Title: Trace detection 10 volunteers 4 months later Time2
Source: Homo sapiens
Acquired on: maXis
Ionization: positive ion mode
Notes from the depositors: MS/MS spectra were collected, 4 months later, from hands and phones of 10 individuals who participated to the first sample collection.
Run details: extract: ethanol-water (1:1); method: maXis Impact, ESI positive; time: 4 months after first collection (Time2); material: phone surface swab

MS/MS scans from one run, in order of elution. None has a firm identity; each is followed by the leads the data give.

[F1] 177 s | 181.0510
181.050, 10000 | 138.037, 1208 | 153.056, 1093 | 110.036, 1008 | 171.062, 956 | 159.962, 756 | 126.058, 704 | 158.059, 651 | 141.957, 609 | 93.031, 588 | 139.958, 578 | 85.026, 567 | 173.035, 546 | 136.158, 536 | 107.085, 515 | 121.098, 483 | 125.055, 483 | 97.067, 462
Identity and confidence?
Tentative composition C9H9O4+.

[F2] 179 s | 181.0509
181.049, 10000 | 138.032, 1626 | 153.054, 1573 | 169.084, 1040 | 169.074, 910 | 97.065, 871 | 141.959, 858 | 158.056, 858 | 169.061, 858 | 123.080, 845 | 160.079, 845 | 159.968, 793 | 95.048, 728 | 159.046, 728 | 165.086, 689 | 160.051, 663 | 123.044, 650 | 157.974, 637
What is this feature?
Tentative composition C9H9O4+.

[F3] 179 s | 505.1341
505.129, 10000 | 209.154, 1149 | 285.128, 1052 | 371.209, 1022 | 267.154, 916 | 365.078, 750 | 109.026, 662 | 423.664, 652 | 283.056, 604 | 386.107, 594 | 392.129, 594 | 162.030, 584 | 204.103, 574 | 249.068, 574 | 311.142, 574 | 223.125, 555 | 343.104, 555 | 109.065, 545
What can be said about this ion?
Tentative composition C22H26NaO12+. Another ion of the same compound would help confirm this.

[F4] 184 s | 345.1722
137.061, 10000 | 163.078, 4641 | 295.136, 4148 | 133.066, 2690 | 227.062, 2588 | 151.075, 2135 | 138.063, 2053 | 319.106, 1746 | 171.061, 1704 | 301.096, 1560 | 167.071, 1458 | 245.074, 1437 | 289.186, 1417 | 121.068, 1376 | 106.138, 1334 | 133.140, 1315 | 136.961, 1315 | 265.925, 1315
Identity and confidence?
Assigned ions: 295.136 C19H19O3+, 137.061 C8H9O2+, 133.066 C9H9O+. Tentative composition C20H25O5+. Some main peaks are unassigned, so the spectrum may be mixed.

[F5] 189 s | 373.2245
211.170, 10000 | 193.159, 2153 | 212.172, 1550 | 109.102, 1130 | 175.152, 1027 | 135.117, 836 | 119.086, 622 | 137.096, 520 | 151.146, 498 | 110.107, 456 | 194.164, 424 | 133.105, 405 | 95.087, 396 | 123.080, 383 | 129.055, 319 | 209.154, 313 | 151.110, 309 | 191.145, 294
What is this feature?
Tentatively CC1=C(CCC(C)OC2OC(CO)C(O)C(O)C2O)C(C)(C)CC(=O)C1 or a related isomer (C19H32O7, [M+H]+). Likely class: Fatty Acyls. Estimated probability 0.54.
Structure candidates for C19H32O7 [M+H]+, most likely first: CC1=C(CCC(C)OC2OC(CO)C(O)C(O)C2O)C(C)(C)CC(=O)C1: 0.54; something else: 0.46

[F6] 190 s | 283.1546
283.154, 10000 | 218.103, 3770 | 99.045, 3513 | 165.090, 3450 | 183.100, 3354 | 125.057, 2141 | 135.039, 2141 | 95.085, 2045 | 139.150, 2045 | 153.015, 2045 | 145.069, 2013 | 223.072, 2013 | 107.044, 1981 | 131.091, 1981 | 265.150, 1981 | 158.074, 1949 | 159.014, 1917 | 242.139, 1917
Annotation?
Assigned ions: 183.100 C10H15O3+, 165.090 C10H13O2+, 139.150 C10H19+, 99.045 C5H7O2+, 95.085 C7H11+. Tentative composition C15H23O5+. Some main peaks are unassigned, so the spectrum may be mixed.

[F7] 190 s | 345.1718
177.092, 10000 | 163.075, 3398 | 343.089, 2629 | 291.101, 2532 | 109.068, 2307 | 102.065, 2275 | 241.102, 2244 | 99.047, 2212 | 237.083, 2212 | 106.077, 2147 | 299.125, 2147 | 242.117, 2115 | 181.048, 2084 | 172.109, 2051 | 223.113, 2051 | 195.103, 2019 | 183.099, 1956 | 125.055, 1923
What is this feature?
Fragment formulas: 177.092 C11H13O2+, 163.075 C10H11O2+. Tentative composition C20H25O5+. Some main peaks are unassigned, so the spectrum may be mixed.

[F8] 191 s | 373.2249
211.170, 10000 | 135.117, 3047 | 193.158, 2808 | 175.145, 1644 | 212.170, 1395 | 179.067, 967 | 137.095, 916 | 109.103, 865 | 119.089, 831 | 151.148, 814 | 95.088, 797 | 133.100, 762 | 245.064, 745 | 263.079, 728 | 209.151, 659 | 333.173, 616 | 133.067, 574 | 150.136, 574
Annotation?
Main product ions: 211.170 C13H23O2+, 193.158 C13H21O+, 151.148 C11H19+, 137.095 C9H13O+, 135.117 C10H15+, 109.103 C8H13+. Tentatively CC1=C(CCC(C)OC2OC(CO)C(O)C(O)C2O)C(C)(C)CC(=O)C1 or a related isomer (C19H32O7, [M+H]+). Likely class: Fatty Acyls. Estimated probability 0.51.
Structure candidates for C19H32O7 [M+H]+, most likely first: CC1=C(CCC(C)OC2OC(CO)C(O)C(O)C2O)C(C)(C)CC(=O)C1: 0.51; something else: 0.49
